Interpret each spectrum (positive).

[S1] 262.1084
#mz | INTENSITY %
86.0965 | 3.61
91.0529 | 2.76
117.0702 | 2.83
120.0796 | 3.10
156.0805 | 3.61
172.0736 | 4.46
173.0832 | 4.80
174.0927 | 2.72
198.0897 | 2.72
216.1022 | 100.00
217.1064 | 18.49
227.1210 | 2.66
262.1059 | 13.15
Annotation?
Tentative composition C14H16NO4+. This scan alone may not settle the call. Confidence 0.86. tR 218 s.
Peaks: 216.1022: C13H14NO2+ (CH2O2 lost); 262.1059: C14H16NO4+ (precursor)

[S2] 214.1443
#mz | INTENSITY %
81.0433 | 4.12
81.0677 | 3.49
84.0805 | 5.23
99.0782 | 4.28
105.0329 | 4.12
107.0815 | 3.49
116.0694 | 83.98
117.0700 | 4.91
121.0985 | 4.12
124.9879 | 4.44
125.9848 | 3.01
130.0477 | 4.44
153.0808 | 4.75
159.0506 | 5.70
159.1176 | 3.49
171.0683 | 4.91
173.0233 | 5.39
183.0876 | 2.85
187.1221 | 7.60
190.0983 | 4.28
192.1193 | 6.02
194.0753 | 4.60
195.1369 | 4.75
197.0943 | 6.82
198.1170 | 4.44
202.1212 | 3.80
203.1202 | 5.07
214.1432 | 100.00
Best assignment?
Tentative composition C11H20NO3+. tR 218 s.

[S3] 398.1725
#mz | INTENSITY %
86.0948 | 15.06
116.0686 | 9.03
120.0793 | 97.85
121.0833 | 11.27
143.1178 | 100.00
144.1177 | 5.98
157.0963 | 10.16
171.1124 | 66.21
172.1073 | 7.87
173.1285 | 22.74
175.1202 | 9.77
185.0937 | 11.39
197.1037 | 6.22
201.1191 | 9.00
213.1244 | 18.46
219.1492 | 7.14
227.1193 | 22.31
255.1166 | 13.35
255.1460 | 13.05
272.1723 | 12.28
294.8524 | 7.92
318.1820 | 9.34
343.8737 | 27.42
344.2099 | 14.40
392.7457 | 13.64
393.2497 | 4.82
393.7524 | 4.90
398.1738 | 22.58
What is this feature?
Tentative composition C21H24N3O5+. This scan alone may not settle the call. tR 218 s.

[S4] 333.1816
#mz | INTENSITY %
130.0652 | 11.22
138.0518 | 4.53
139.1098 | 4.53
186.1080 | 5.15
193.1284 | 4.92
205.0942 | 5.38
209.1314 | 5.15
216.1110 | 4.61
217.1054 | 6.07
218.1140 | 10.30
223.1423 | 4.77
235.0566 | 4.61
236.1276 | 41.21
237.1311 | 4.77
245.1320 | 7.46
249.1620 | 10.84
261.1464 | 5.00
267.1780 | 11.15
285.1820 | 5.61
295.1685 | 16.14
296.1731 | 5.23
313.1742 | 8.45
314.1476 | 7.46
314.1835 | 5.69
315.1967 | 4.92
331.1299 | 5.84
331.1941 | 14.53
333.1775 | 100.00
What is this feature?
Neutral losses: HF to 313.1742. Small ions: 130.0652 C9H8N+. Often a marker: 130.0652 (indole methylene); isomers are possible. No confident formula. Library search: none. tR 219 s.

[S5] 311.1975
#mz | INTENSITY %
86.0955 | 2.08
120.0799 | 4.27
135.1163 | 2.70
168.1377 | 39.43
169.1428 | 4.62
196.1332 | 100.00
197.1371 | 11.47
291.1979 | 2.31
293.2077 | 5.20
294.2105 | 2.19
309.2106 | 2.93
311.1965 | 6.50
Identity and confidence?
Ion C16H27N2O4+, likely [M+H]+ of C16H26N2O4; structure open. Class: Carboxylic acids and derivatives. Confidence 0.81. tR 219 s.
Peaks: 120.0799: C8H10N+; 168.1377: C10H18NO+; 196.1332: C11H18NO2+; 311.1965: C16H27N2O4+ (precursor)
Chance of each structure for C16H26N2O4 [M+H]+: CC(C)(C)CC(=O)N1CCCC1C(=O)N1CCC(C(=O)O)C1: 0.13; CCCCCC(=O)N1CCCC1C(=O)N1CCCC1C(=O)O (in silico): 0.06; none of these: 0.81

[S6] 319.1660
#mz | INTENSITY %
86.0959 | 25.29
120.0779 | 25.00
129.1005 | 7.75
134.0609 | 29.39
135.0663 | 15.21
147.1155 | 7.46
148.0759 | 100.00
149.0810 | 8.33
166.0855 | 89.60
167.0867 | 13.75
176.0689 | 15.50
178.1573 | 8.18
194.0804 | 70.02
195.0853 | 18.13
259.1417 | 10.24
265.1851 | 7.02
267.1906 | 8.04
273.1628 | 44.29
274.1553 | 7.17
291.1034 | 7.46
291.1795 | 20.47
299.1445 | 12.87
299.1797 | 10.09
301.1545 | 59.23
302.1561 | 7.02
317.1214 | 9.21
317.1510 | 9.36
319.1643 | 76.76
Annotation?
Ion C17H23N2O4+, likely [M+H]+ of C17H22N2O4; structure open. This scan alone may not settle the call. Confidence 0.78. tR 219 s.
Peaks: 86.0959: C5H12N+; 148.0759: C9H10NO+; 166.0855: C9H12NO2+; 194.0804: C10H12NO3+; 301.1545: C17H21N2O3+ (H2O lost); 319.1643: C17H23N2O4+ (precursor)
Chance of each structure for C17H22N2O4 [M+H]+: CCc1c(Cc2[nH]c(C(=O)O)c(C)c2CC)[nH]c(C(=O)O)c1C: 0.13; none of these: 0.87

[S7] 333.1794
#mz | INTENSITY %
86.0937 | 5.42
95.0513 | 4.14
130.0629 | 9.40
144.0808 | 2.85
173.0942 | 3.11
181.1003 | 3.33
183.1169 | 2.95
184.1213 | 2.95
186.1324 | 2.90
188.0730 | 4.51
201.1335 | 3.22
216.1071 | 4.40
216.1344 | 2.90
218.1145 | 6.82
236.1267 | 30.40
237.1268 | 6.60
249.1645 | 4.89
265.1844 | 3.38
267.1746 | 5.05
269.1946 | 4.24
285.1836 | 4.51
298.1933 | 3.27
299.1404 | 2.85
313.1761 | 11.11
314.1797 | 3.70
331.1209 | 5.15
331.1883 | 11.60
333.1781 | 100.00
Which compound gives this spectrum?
Tentative composition C16H26N2NaO4+. tR 220 s.

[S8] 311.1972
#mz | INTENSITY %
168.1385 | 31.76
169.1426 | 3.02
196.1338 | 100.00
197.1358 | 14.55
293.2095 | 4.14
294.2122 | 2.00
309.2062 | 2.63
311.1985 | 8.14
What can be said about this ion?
Ion C16H27N2O4+, likely [M+H]+ of C16H26N2O4; structure open. Class: Carboxylic acids and derivatives. Confidence 0.82. tR 220 s.
Peaks: 168.1385: C10H18NO+; 196.1338: C11H18NO2+; 311.1985: C16H27N2O4+ (precursor)
Chance of each structure for C16H26N2O4 [M+H]+: CC(C)(C)CC(=O)N1CCCC1C(=O)N1CCC(C(=O)O)C1: 0.13; CCCCCC(=O)N1CCCC1C(=O)N1CCCC1C(=O)O (in silico): 0.06; none of these: 0.81

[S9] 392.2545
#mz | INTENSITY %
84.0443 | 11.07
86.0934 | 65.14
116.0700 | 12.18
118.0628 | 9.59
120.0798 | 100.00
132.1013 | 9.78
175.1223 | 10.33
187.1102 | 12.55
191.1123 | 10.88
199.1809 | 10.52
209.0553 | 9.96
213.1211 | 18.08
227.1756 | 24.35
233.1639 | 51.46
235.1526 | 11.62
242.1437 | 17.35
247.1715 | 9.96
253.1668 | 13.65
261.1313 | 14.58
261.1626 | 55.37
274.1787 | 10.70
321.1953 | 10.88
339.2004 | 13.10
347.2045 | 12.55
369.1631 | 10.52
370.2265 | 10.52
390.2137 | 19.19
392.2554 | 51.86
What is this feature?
Tentative composition C21H34N3O4+. Confidence 0.61. tR 221 s.
Peaks: 84.0443: C4H6NO+; 116.0700: C5H10NO2+; 120.0798: C8H10N+; 132.1013: C6H14NO2+; 175.1223: C11H15N2+; 187.1102: C11H13N3+•; 199.1809: C11H23N2O+; 209.0553: C9H9N2O4+; 227.1756: C12H23N2O2+; 233.1639: C14H21N2O+; 253.1668: C14H23NO3+•; 261.1626: C20H21+; 274.1787: C17H24NO2+; 321.1953: C21H25N2O+ (H9NO3 lost); 392.2554: C21H34N3O4+ (precursor)
Chance of each structure for C21H33N3O4 [M+H]+: Leu-Phe-Leu, CC(C)CC(N)C(=O)NC(Cc1ccccc1)C(=O)NC(CC(C)C)C(=O)O: 0.05; Phe-Ile-Leu, CCC(C)C(NC(=O)C(N)Cc1ccccc1)C(=O)NC(CC(C)C)C(=O)O: 0.04; Ile-Phe-Leu, CCC(C)C(N)C(=O)NC(Cc1ccccc1)C(=O)NC(CC(C)C)C(=O)O: 0.04; Ile-Phe-Ile, CCC(C)C(N)C(=O)NC(Cc1ccccc1)C(=O)NC(C(=O)O)C(C)CC: 0.04; Phe-Leu-Leu, CC(C)CC(NC(=O)C(CC(C)C)NC(=O)C(N)Cc1ccccc1)C(=O)O: 0.04; none of these: 0.79

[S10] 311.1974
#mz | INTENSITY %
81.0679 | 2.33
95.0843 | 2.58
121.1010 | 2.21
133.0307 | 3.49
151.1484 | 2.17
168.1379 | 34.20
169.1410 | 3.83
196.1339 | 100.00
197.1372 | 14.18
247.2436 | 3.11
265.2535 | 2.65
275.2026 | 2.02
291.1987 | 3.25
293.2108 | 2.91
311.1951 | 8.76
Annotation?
Ion C16H27N2O4+, likely [M+H]+ of C16H26N2O4; structure open. This scan alone may not settle the call. Confidence 0.73. tR 221 s.
Peaks: 168.1379: C10H18NO+; 196.1339: C11H18NO2+; 311.1951: C16H27N2O4+ (precursor)

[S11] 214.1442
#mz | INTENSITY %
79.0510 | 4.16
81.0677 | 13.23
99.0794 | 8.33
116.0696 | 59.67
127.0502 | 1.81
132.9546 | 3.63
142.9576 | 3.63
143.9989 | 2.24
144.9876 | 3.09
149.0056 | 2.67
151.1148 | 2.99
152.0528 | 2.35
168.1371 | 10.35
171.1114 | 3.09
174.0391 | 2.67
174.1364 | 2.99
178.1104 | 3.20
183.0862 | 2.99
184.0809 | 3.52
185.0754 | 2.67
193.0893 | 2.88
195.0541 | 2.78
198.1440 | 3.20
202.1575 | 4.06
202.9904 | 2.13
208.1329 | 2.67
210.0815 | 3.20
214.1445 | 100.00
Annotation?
Ion C11H20NO3+, likely [M+H]+ of C11H19NO3; structure open. This scan alone may not settle the call. Confidence 0.80. tR 222 s.
Peaks: 99.0794: C6H11O+; 116.0696: C5H10NO2+ (C6H10O lost); 168.1371: C10H18NO+ (CH2O2 lost); 214.1445: C11H20NO3+ (precursor)
Chance of each structure for C11H19NO3 [M+H]+: 1-hexanoylpyrrolidine-2-carboxylic acid, CCCCCC(=O)N1CCCC1C(=O)O: 0.11; none of these: 0.89

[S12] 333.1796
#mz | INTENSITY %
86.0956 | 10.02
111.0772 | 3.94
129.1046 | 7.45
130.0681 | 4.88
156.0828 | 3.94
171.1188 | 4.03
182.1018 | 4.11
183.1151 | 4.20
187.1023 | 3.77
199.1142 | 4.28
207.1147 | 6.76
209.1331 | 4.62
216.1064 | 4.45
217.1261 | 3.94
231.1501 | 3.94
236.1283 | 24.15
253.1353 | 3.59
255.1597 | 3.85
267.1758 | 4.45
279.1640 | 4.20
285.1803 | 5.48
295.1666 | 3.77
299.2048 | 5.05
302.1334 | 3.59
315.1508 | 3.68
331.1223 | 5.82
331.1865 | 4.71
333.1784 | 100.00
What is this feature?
Tentative composition C16H26N2NaO4+. This scan alone may not settle the call. tR 222 s.

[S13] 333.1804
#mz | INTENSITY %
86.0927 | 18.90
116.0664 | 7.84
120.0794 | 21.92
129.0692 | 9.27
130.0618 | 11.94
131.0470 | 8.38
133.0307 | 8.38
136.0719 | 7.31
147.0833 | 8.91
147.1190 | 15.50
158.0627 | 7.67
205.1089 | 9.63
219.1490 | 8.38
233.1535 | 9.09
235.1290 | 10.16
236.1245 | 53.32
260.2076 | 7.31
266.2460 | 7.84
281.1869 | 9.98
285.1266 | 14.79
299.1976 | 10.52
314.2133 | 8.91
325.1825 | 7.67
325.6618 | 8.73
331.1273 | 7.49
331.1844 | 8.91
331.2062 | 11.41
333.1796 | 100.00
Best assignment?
Tentative composition C16H26N2NaO4+. This scan alone may not settle the call. tR 223 s.

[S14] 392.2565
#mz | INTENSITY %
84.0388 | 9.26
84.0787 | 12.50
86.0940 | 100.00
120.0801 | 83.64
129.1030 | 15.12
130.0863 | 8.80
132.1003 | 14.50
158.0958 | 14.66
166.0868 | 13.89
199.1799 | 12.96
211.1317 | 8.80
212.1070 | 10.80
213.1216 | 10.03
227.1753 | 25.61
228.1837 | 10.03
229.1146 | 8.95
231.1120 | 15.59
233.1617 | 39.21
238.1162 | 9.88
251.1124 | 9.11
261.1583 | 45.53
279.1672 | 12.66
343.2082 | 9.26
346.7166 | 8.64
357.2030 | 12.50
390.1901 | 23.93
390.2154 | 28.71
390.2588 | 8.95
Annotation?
The ion is C21H34N3O4+. This scan alone may not settle the call. Confidence 0.93. tR 223 s.
Peaks: 120.0801: C8H10N+; 129.1030: C6H13N2O+; 130.0863: C6H12NO2+; 158.0958: C11H12N+; 166.0868: C9H12NO2+; 199.1799: C11H23N2O+; 211.1317: C12H19O3+; 212.1070: C14H14NO+; 227.1753: C12H23N2O2+; 231.1120: C13H15N2O2+; 261.1583: C15H21N2O2+

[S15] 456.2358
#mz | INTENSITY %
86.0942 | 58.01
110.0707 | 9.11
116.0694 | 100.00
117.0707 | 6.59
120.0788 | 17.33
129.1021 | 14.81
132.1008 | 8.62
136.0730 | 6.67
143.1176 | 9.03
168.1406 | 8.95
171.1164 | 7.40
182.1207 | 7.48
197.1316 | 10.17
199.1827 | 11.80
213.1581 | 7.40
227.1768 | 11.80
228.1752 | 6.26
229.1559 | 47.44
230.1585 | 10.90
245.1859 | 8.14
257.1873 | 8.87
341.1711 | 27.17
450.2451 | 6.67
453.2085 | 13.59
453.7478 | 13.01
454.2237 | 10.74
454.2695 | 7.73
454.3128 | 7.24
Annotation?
Small ions: 171.1164 C13H15+, 143.1176 C7H15N2O+, 129.1021 C6H13N2O+, 110.0707 C5H8N3+. No confident formula. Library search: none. tR 223 s.

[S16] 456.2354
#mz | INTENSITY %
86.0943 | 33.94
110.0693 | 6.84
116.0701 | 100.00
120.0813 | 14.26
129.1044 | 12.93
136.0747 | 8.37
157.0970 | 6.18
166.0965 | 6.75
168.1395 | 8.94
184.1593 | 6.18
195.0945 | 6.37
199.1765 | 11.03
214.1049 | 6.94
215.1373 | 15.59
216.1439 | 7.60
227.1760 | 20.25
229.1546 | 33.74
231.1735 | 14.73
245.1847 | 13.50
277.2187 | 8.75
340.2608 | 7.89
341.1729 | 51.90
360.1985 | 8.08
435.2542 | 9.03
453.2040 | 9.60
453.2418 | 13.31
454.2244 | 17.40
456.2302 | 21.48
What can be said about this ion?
Small ions: 166.0965 C8H12N3O+, 157.0970 C7H13N2O2+, 116.0701 C5H10NO2+. No confident formula. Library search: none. tR 225 s.

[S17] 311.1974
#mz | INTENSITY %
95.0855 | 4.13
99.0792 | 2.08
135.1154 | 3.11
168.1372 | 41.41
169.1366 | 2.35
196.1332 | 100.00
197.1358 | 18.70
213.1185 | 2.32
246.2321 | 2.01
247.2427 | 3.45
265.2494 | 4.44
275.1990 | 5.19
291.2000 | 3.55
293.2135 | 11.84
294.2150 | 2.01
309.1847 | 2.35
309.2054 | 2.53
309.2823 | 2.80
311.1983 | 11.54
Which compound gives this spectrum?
Ion C16H27N2O4+, likely [M+H]+ of C16H26N2O4; structure open. This scan alone may not settle the call. Confidence 0.75. tR 226 s.
Peaks: 95.0855: C7H11+; 168.1372: C10H18NO+; 196.1332: C11H18NO2+; 311.1983: C16H27N2O4+ (precursor)

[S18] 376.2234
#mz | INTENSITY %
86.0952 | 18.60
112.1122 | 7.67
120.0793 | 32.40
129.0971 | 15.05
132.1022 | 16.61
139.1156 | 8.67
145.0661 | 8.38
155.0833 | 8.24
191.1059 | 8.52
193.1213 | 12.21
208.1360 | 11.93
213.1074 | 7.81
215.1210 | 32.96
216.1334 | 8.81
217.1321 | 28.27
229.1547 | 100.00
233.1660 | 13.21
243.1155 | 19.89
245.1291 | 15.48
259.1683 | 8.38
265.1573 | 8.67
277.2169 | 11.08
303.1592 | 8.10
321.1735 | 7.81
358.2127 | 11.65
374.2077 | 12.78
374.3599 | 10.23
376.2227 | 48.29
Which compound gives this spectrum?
Ion C20H30N3O4+, likely [M+H]+ of C20H29N3O4; structure open. Confidence 0.83. tR 226 s.
Peaks: 112.1122: C7H14N+; 132.1022: C6H14NO2+; 191.1059: C12H15O2+; 193.1213: C12H17O2+; 216.1334: C9H18N3O3+; 229.1547: C11H21N2O3+; 243.1155: C19H15+; 245.1291: C14H17N2O2+; 259.1683: C17H23O2+; 277.2169: C18H29O2+ (C2HN3O2 lost); 303.1592: C18H23O4+ (C2H7N3 lost); 358.2127: C20H28N3O3+ (H2O lost); 376.2227: C20H30N3O4+ (precursor)
Chance of each structure for C20H29N3O4 [M+H]+: Phe-Pro-Ile, CCC(C)C(NC(=O)C1CCCN1C(=O)C(N)Cc1ccccc1)C(=O)O: 0.38; CC(C)C(NC(=O)C1CCN(C(=O)C(N)Cc2ccccc2)CC1)C(=O)O: 0.10; Ile-Phe-Pro, CCC(C)C(N)C(=O)NC(Cc1ccccc1)C(=O)N1CCCC1C(=O)O: 0.04; none of these: 0.48

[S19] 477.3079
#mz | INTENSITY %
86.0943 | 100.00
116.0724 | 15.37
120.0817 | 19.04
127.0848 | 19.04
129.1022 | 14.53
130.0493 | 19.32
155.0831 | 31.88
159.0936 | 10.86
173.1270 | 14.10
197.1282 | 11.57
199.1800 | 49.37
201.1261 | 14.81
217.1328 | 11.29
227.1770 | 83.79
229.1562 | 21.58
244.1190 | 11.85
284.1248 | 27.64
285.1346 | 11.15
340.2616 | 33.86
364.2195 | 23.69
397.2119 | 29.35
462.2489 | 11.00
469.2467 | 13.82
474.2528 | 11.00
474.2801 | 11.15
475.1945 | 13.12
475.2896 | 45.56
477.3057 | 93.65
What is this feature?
Small ions: 130.0493 C5H8NO3+, 129.1022 C6H13N2O+. No confident formula. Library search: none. tR 226 s.

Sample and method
Source: Mus musculus
Acquired on: maXis
Preparation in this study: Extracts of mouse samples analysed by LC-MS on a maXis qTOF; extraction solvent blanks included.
Run details: genotype: Iga knockout; model: MUP-uPA
Project: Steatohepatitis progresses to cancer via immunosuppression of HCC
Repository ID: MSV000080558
